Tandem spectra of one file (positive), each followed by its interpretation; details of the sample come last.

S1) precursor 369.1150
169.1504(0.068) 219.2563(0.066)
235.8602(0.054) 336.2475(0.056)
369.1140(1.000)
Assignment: Ion formula C15H22NaO9+; adduct and structure open. A better scan would help confirm this. Eluted at 117 s.

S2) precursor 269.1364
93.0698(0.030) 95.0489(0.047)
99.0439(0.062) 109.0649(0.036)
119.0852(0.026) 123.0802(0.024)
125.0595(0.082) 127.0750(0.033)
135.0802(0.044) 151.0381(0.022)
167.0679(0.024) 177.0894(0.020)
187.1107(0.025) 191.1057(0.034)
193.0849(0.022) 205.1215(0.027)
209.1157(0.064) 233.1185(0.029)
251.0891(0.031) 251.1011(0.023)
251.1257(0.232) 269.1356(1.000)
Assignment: Tentative composition C12H22NaO5+. A better scan would help confirm this. (p = 0.73). Eluted at 120 s.
Fragment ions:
  269.1356 C12H22NaO5+ (precursor)
  251.1257 C12H20NaO4+ (H2O lost)
  191.1057 C12H15O2+ (H7NaO3 lost)
  167.0679 C7H12NaO3+ (C5H10O2 lost)
  127.0750 C7H11O2+ (C5H11NaO3 lost)
  125.0595 C7H9O2+ (C5H13NaO3 lost)
  123.0802 C8H11O+ (C4H11NaO4 lost)
  119.0852 C9H11+ (C3H11NaO5 lost)
  109.0649 C7H9O+ (C5H13NaO4 lost)
  99.0439 C5H7O2+ (C7H15NaO3 lost)
  95.0489 C6H7O+ (C6H15NaO4 lost)
  93.0698 C7H9+ (C5H13NaO5 lost)

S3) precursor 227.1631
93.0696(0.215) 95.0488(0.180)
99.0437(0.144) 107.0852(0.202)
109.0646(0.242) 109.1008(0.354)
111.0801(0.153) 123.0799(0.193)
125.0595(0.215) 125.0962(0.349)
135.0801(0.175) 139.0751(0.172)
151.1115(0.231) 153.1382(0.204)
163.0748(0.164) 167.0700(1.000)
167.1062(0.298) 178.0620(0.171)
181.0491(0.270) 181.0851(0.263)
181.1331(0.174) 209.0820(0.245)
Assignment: Tentative composition C13H23O3+. (p = 0.65). Eluted at 118 s.
Fragment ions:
  167.1062 C10H15O2+ (C3H8O lost)
  151.1115 C10H15O+ (C3H8O2 lost)
  139.0751 C8H11O2+ (C5H12O lost)
  125.0595 C7H9O2+ (C6H14O lost)
  123.0799 C8H11O+ (C5H12O2 lost)
  111.0801 C7H11O+ (C6H12O2 lost)
  109.1008 C8H13+ (C5H10O3 lost)
  109.0646 C7H9O+ (C6H14O2 lost)
  107.0852 C8H11+ (C5H12O3 lost)
  99.0437 C5H7O2+ (C8H16O lost)
  95.0488 C6H7O+ (C7H16O2 lost)
  93.0696 C7H9+ (C6H14O3 lost)

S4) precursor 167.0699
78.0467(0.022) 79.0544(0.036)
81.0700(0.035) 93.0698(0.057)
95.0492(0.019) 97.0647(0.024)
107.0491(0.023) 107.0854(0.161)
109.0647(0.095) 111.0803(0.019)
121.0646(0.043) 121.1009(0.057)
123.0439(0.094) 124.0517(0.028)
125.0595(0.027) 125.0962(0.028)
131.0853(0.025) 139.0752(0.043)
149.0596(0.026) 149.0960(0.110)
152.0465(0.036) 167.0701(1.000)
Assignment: C9H11O3+; most likely C9H10O3 as [M+H]+. No structure assigned. (p = 0.84). Eluted at 119 s.
Fragment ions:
  167.0701 C9H11O3+ (precursor)
  152.0465 C8H8O3+•
  149.0596 C9H9O2+ (H2O lost)
  139.0752 C8H11O2+ (CO lost)
  125.0595 C7H9O2+ (C2H2O lost)
  124.0517 C7H8O2+•
  123.0439 C7H7O2+ (C2H4O lost)
  121.0646 C8H9O+ (CH2O2 lost)
  111.0803 C7H11O+ (C2O2 lost)
  109.0647 C7H9O+ (C2H2O2 lost)
  107.0491 C7H7O+ (C2H4O2 lost)
  97.0647 C6H9O+ (C3H2O2 lost)
  95.0492 C6H7O+ (C3H4O2 lost)
  93.0698 C7H9+ (C2H2O3 lost)
  81.0700 C6H9+ (C3H2O3 lost)
  79.0544 C6H7+ (C3H4O3 lost)
  78.0467 C6H6+•

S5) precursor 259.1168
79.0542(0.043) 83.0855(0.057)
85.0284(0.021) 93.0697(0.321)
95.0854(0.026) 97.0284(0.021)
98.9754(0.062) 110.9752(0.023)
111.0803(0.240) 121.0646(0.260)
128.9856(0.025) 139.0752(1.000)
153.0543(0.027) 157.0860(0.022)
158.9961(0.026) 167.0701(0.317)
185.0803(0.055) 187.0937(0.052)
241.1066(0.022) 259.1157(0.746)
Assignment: Ranked ion formulas (unconfirmed): C12H19O6+ (score 0.87, explains 81%). If right, neutral C12H18O6, [M+H]+. If C12H19O6+: fragments: 185.0803 C9H13O4+, 167.0701 C9H11O3+, 139.0752 C8H11O2+, 121.0646 C8H9O+, 111.0803 C7H11O+, 93.0697 C7H9+, 83.0855 C6H11+, 79.0542 C6H7+. Eluted at 123 s.

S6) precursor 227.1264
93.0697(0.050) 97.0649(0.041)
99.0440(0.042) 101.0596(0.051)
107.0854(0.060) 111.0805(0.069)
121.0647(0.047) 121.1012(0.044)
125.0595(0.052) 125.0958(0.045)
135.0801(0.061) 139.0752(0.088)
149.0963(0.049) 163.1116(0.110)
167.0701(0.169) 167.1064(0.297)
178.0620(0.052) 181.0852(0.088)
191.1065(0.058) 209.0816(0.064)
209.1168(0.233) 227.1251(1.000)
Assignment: Neutral losses: H2O to 209.1168, C2H6O to 181.0852, C2H4O2 to 167.1064. By mass alone: 167.1064 C10H15O2+, 167.0701 C9H11O3+, 163.1116 C11H15O+, 149.0963 C10H13O+, 139.0752 C8H11O2+, 125.0595 C7H9O2+, 121.1012 C9H13+, 121.0647 C8H9O+, 111.0805 C7H11O+, 107.0854 C8H11+, 101.0596 C5H9O2+, 99.0440 C5H7O2+, 97.0649 C6H9O+, 93.0697 C7H9+. Eluted at 123 s.

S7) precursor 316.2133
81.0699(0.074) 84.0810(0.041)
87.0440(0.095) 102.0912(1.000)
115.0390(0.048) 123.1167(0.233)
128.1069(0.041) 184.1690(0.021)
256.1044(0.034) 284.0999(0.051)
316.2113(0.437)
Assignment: By mass alone: 123.1167 C9H15+, 102.0912 C5H12NO+, 87.0440 C4H7O2+, 81.0699 C6H9+. Eluted at 120 s.

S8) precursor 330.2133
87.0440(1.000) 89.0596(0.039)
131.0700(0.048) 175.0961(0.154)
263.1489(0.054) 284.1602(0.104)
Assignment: By mass alone: 87.0440 C4H7O2+. Eluted at 122 s.

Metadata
Study organism: Homo sapiens
Acquired on: Q Exactive
Study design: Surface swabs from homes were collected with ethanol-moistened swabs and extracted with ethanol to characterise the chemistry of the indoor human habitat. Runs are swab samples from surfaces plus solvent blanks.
Setting: house
Extract: ethanol
Material: surface swab
Data set: Homechem LCMS data
Repository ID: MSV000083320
